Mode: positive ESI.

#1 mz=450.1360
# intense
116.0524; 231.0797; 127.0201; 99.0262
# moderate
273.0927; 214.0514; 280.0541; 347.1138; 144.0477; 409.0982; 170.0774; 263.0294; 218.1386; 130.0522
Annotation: Tentatively CC=CSCC(NC(=O)CCC(N)C(=O)O)C(=O)NC(CS(=O)C=CC)C(=O)O or a related isomer (C17H27N3O7S2, [M+H]+). Estimated probability 0.51. Retention 2.6 min.
Peaks:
- 99.0262: C5H7S+
- 116.0524: C5H10NS+
- 127.0201: C6H7OS+
- 130.0522: C8H6N2+•
- 144.0477: C6H10NOS+
- 170.0774: C3H12N3O5+
- 218.1386: C10H20NO4+
- 273.0927: C8H21N2O4S2+

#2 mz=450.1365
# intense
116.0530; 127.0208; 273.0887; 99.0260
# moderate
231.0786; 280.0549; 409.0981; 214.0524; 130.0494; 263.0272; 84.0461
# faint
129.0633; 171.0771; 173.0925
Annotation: Tentatively CC=CSCC(NC(=O)CCC(N)C(=O)O)C(=O)NC(CS(=O)C=CC)C(=O)O or a related isomer (C17H27N3O7S2, [M+H]+). Class: Carboxylic acids and derivatives. Estimated probability 0.51. Retention 2.7 min.
Peaks:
- 99.0260: C5H7S+
- 116.0530: C5H10NS+
- 127.0208: C6H7OS+
- 130.0494: C5H8NO3+
- 173.0925: C7H13N2O3+
- 214.0524: C9H12NO3S+
- 263.0272: C9H13NO4S2+•
- 273.0887: C11H17N2O4S+

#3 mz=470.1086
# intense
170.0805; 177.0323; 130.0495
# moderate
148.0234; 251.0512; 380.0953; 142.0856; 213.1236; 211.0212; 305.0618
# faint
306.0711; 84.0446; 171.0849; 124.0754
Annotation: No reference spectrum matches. Formula: undetermined. By mass alone: 170.0805 C8H12NO3+, 142.0856 C7H12NO2+, 130.0495 C5H8NO3+, 124.0754 C7H10NO+, 84.0446 C4H6NO+. Retention 2.8 min.

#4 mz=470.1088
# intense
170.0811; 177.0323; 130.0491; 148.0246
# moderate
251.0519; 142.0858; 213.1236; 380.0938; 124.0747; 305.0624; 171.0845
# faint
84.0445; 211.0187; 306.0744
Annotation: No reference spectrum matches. Formula: undetermined. By mass alone: 170.0811 C8H12NO3+, 142.0858 C7H12NO2+, 130.0491 C5H8NO3+, 84.0445 C4H6NO+. Retention 2.9 min.

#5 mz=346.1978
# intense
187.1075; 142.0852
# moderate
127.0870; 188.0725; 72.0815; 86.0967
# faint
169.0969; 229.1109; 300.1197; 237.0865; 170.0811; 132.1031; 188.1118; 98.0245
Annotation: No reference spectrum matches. Formula: undetermined. By mass alone: 170.0811 C8H12NO3+, 169.0969 C8H13N2O2+, 86.0967 C5H12N+. Retention 2.9 min.

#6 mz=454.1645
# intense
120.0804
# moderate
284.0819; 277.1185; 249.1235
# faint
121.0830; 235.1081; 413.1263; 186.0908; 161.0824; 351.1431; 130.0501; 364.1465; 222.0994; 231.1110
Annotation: Ion C20H28N3O7S+, likely [M+H]+ of C20H27N3O7S; structure open. Class: Carboxylic acids and derivatives. Estimated probability 0.82. Retention 2.9 min.
Peaks:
- 120.0804: C8H10N+
- 130.0501: C5H8NO3+
- 186.0908: C12H12NO+
- 235.1081: C12H15N2O3+
- 249.1235: C13H17N2O3+
- 277.1185: C14H17N2O4+
- 284.0819: C12H16N2O4S+•
- 351.1431: C18H23O7+
Structure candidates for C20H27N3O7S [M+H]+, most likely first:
- C=CC[S+]([O-])CC(NC(=O)C(Cc1ccccc1)NC(=O)CCC(N)C(=O)O)C(=O)O (in silico) 0.16
- none of these 0.84

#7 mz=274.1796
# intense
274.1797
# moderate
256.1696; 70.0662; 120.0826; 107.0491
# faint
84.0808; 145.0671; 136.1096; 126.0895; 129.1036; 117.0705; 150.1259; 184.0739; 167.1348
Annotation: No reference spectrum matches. Formula: undetermined. Mass differences fit H2O to 256.1696. By mass alone: 107.0491 C7H7O+, 84.0808 C5H10N+. Retention 3.0 min.

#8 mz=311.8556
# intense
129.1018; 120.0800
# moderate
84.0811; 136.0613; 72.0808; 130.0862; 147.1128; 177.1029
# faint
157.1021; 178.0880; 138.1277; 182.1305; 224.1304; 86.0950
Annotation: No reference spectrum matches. Formula: undetermined. By mass alone: 84.0811 C5H10N+, 72.0808 C4H10N+. Retention 3.1 min.

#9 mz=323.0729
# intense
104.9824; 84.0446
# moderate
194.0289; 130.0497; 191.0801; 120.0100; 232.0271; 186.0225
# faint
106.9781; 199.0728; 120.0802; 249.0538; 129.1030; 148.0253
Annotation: Likely gamma-glutamyl-S-allylmercaptocysteine, C=CCSSCC(NC(=O)CCC(N)C(=O)O)C(=O)O (C11H18N2O5S2, [M+H]+). Class: Carboxylic acids and derivatives. Estimated probability 0.74. Retention 3.2 min.
Peaks:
- 84.0446: C4H6NO+
- 120.0802: C8H10N+
- 130.0497: C5H8NO3+ (*C(=O)CCC(N)C(=O)O)
- 148.0253: C5H10NS2+
- 186.0225: C7H8NO3S+
- 191.0801: C10H11N2O2+
- 232.0271: C8H10NO5S+ (C3H9NS lost)
- 249.0538: C8H13N2O5S+ (*SCC(NC(=O)CCC(N)C(=O)O)C(=O)O)
Structure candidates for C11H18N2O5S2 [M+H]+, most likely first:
- gamma-glutamyl-S-allylmercaptocysteine, C=CCSSCC(NC(=O)CCC(N)C(=O)O)C(=O)O 0.74
- none of these 0.26

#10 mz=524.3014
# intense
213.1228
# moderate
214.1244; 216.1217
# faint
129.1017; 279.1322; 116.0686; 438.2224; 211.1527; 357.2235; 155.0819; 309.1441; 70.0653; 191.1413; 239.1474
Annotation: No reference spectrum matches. Formula: undetermined. By mass alone: 129.1017 C6H13N2O+, 70.0653 C4H8N+. Retention 3.2 min.

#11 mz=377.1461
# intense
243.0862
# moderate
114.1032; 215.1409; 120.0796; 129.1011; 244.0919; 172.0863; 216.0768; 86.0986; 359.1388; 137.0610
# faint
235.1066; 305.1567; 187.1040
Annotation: Tentatively Riboflavin, Cc1cc2nc3c(=O)[nH]c(=O)nc-3n(CC(O)C(O)C(O)CO)c2cc1C (C17H20N4O6, [M+H]+). Class: Pteridines and derivatives. Estimated probability 0.58. Retention 3.3 min.
Peaks:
- 120.0796: C8H10N+
- 129.1011: C6H13N2O+
- 172.0863: C10H10N3+
- 215.1409: C13H17N3+•
- 216.0768: C11H10N3O2+
- 235.1066: C12H15N2O3+
Structure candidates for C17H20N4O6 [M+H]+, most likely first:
- Riboflavin, Cc1cc2nc3c(=O)[nH]c(=O)nc-3n(CC(O)C(O)C(O)CO)c2cc1C 0.58
- Cc1ccc2c(nc3c(=O)[nH]c(=O)nc-3n2CC(O)C(O)C(O)CO)c1C 0.04
- none of these 0.38

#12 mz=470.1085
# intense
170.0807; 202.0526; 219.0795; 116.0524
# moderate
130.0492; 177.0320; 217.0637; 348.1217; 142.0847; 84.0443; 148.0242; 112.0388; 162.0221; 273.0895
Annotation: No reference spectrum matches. Formula: undetermined. By mass alone: 170.0807 C8H12NO3+, 130.0492 C5H8NO3+, 112.0388 C5H6NO2+, 84.0443 C4H6NO+. Retention 3.4 min.

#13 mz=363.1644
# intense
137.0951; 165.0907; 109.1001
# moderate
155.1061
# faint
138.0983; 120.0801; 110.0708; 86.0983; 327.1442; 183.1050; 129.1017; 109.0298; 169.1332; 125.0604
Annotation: Best ion formula, uncertain: C16H27O9+. This ion alone may not settle the call. Estimated probability 0.73. Retention 3.4 min.
Peaks:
- 109.1001: C8H13+
- 125.0604: C7H9O2+
- 137.0951: C9H13O+
- 155.1061: C9H15O2+
- 165.0907: C10H13O2+
- 327.1442: C16H23O7+ (2 H2O lost)

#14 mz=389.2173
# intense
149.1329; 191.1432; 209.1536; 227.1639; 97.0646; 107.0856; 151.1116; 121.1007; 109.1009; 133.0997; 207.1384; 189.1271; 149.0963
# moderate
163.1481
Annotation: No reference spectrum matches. Formula: undetermined. Mass differences fit C6H10O5 to 227.1639, C6H12O6 to 209.1536. By mass alone: 163.1481 C12H19+, 151.1116 C10H15O+, 149.0963 C10H13O+, 121.1007 C9H13+, 109.1009 C8H13+, 107.0856 C8H11+, 97.0646 C6H9O+. Retention 3.5 min.

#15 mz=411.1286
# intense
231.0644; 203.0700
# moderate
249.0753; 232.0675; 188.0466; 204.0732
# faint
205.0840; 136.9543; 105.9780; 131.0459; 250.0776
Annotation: Ion C19H23O10+, likely [M+H]+ of C19H22O10; structure open. Estimated probability 0.86. Retention 3.6 min.
Peaks:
- 188.0466: C11H8O3+•
- 203.0700: C12H11O3+
- 231.0644: C13H11O4+
- 249.0753: C13H13O5+

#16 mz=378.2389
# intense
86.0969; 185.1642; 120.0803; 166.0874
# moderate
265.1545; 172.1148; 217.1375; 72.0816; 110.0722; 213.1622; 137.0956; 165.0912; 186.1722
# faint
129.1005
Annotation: Tentatively Val-Ile-Phe, CCC(C)C(NC(=O)C(N)C(C)C)C(=O)NC(Cc1ccccc1)C(=O)O or a related isomer (C20H31N3O4, [M+H]+). Class: Polypeptides. Estimated probability 0.52. Retention 3.9 min.
Peaks:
- 86.0969: C5H12N+
- 120.0803: C8H10N+
- 137.0956: C9H13O+
- 165.0912: C10H13O2+
- 185.1642: C10H21N2O+
- 265.1545: C14H21N2O3+
Structure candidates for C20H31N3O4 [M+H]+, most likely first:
- Val-Leu-Phe, CC(C)CC(NC(=O)C(N)C(C)C)C(=O)NC(Cc1ccccc1)C(=O)O 0.19
- Val-Ile-Phe, CCC(C)C(NC(=O)C(N)C(C)C)C(=O)NC(Cc1ccccc1)C(=O)O 0.08
- none of these 0.73

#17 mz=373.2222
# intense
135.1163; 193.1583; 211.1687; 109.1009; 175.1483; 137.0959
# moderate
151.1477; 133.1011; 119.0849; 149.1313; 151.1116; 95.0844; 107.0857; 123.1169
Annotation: Ion C19H33O7+, likely [M+H]+ of C19H32O7; structure open. Class: Fatty Acyls. Estimated probability 0.97. Retention 4.1 min.
Peaks:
- 95.0844: C7H11+
- 107.0857: C8H11+
- 109.1009: C8H13+
- 119.0849: C9H11+
- 123.1169: C9H15+
- 133.1011: C10H13+
- 135.1163: C10H15+
- 137.0959: C9H13O+
- 149.1313: C11H17+
- 151.1116: C10H15O+
- 151.1477: C11H19+
- 175.1483: C13H19+
- 193.1583: C13H21O+
- 211.1687: C13H23O2+
Structure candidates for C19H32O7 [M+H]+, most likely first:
- CC1=CC(=O)CC(C)(C)C1CCC(C)OC1OC(CO)C(O)C(O)C1O 0.12
- none of these 0.88

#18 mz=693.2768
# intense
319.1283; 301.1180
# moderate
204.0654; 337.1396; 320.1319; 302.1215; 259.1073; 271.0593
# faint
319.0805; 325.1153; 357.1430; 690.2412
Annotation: Ion C35H41N4O11+, likely [M+H]+ of C35H40N4O11; structure open. Class: Tetrapyrroles and derivatives. Estimated probability 0.71. Retention 4.2 min.
Peaks:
- 204.0654: C11H10NO3+
- 259.1073: C14H15N2O3+
- 271.0593: C15H11O5+
- 301.1180: C16H17N2O4+
- 319.0805: C16H15O7+
- 319.1283: C16H19N2O5+
- 337.1396: C16H21N2O6+
- 357.1430: C19H21N2O5+
Structure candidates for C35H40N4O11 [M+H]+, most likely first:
- COC(=O)C1C(=O)c2c([nH]c(Cc3[nH]c(C=O)c(C)c3CCO)c2C)C1c1[nH]c(C=C2NC(=O)C(C(O)CO)=C2CO)c(C)c1CCC(=O)O (in silico) 0.11
- none of these 0.89

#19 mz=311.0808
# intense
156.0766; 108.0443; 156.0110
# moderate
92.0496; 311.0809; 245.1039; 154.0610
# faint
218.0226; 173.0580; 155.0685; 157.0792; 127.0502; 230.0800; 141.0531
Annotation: Likely Sulfadimethoxine, COc1cc(NS(=O)(=O)c2ccc(N)cc2)nc(OC)n1 (C12H14N4O4S, [M+H]+). Class: Benzene and substituted derivatives. Estimated probability 0.79. Retention 4.4 min.
Peaks:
- 92.0496: C6H6N+ (*c1ccc(N)cc1)
- 108.0443: C6H6NO+
- 127.0502: C5H7N2O2+
- 154.0610: C6H8N3O2+ (*Nc1cc(OC)nc(OC)n1)
- 156.0110: C6H6NO2S+ (*S(=O)(=O)c1ccc(N)cc1)
- 156.0766: C6H10N3O2+ (*Nc1cc(OC)nc(OC)n1)
- 218.0226: C6H8N3O4S+ (*S(=O)(=O)Nc1cc(OC)nc(OC)n1)
- 311.0809: C12H15N4O4S+ precursor
Structure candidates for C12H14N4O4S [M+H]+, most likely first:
- Sulfadimethoxine, COc1cc(NS(=O)(=O)c2ccc(N)cc2)nc(OC)n1 0.79
- sulphamoprine, COc1cc(OC)nc(NS(=O)(=O)c2ccc(N)cc2)n1 0.09
- Sulfadoxine, COc1ncnc(NS(=O)(=O)c2ccc(N)cc2)c1OC 0.05
- none of these 0.07

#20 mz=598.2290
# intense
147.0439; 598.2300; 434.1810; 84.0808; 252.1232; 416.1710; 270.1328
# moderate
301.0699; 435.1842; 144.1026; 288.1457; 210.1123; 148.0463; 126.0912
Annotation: Ion C31H36NO11+, likely [M+H]+ of C31H35NO11; structure open. Estimated probability 0.80. Retention 4.5 min.
Peaks:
- 84.0808: C5H10N+
- 126.0912: C7H12NO+
- 147.0439: C9H7O2+
- 210.1123: C11H16NO3+
- 252.1232: C13H18NO4+
- 270.1328: C13H20NO5+
- 301.0699: C16H13O6+
- 416.1710: C22H26NO7+
- 434.1810: C22H28NO8+
- 598.2300: C31H36NO11+ precursor

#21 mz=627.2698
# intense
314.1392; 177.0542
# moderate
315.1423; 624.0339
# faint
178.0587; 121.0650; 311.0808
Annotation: The ion is C36H39N2O8+. Retention 4.5 min.

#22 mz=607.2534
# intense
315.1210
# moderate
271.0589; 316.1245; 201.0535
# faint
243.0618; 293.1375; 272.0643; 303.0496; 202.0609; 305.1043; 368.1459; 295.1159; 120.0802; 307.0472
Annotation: Best ion formula, uncertain: C32H40NaO10+. This ion alone may not settle the call. Estimated probability 0.80. Retention 4.7 min.
Peaks:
- 201.0535: C12H9O3+
- 243.0618: C12H12NaO4+
- 271.0589: C15H11O5+
- 293.1375: C16H21O5+
- 295.1159: C15H19O6+
- 303.0496: C15H11O7+
- 315.1210: C18H19O5+

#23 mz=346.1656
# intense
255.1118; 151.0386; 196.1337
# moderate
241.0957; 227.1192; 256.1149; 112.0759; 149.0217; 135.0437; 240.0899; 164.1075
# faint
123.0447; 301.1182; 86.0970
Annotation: Best ion formula, uncertain: C19H24NO5+. This scan alone may not settle the call. Retention 4.7 min.

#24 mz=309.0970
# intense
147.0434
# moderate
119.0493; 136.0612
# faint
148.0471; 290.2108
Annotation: Tentatively O=C(C=Cc1ccc(O)cc1)OC1C(O)OC(CO)C(O)C1O or a related isomer (C15H18O8, [M+H-H2O]+). Estimated probability 0.51. Retention 4.7 min.
Peaks:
- 119.0493: C8H7O+
- 147.0434: C9H7O2+

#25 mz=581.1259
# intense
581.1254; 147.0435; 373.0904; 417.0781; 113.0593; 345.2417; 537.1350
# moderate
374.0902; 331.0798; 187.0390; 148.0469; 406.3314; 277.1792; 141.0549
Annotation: Best ion formula, uncertain: C27H26NaO13+. Estimated probability 0.79. Retention 4.7 min.
Peaks:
- 113.0593: C6H9O2+
- 141.0549: C7H9O3+
- 147.0435: C9H7O2+
- 187.0390: C11H7O3+
- 331.0798: C17H15O7+
- 373.0904: C19H17O8+
- 417.0781: C18H18NaO10+
- 537.1350: C26H26NaO11+ (CO2 lost)
- 581.1254: C27H26NaO13+ precursor

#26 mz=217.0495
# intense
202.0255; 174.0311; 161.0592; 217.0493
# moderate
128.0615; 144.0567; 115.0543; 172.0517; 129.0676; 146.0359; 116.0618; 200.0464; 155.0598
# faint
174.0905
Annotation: Tentatively Bergapten, COc1c2ccoc2cc2oc(=O)ccc12 or a related isomer (C12H8O4, [M+H]+). The call may need more than this one scan. Estimated probability 0.51. Retention 4.9 min.
Peaks:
- 115.0543: C9H7+
- 116.0618: C9H8+•
- 128.0615: C10H8+•
- 144.0567: C10H8O+•
- 146.0359: C9H6O2+•
- 161.0592: C10H9O2+ (C2O2 lost)
- 172.0517: C11H8O2+•
- 174.0311: C10H6O3+•
- 200.0464: C12H8O3+•
- 202.0255: C11H6O4+•
- 217.0493: C12H9O4+ precursor
Structure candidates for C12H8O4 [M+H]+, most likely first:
- Bergapten, COc1c2ccoc2cc2oc(=O)ccc12 0.33
- methoxsalen, COc1c2occc2cc2ccc(=O)oc12 0.04
- 4-methoxyfuro[2,3-f]chromen-7-one, COc1cc2oc(=O)ccc2c2occc12 0.04
- none of these 0.59

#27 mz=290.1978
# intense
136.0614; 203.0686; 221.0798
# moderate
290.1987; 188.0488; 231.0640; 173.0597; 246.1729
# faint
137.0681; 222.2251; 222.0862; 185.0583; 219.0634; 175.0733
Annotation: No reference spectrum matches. Formula: undetermined. By mass alone: 136.0614 C5H6N5+. Retention 4.9 min.

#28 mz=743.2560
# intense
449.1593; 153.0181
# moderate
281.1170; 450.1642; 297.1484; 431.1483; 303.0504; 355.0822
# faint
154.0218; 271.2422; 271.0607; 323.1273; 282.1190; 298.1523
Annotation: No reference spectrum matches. Candidate ion formulas, none certain: C38H39N4O12+ 0.10. Retention 5.0 min.

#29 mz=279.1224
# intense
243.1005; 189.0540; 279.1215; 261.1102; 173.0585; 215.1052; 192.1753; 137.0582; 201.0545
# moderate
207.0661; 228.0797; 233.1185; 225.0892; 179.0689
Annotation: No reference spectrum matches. Formula: undetermined. Mass differences fit H2O to 261.1102, 2 H2O to 243.1005, 3 H2O to 225.0892, CH2O2 + H2O to 215.1052. Retention 5.1 min.

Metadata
Source given for the study: food metagenome
Acquired on: maXis
Preparation in this study: Standard ethanol extraction; C18 reversed-phase UHPLC on a Bruker maXis Impact, positive-mode LC-MS/MS.
Extract: ethanol
Method: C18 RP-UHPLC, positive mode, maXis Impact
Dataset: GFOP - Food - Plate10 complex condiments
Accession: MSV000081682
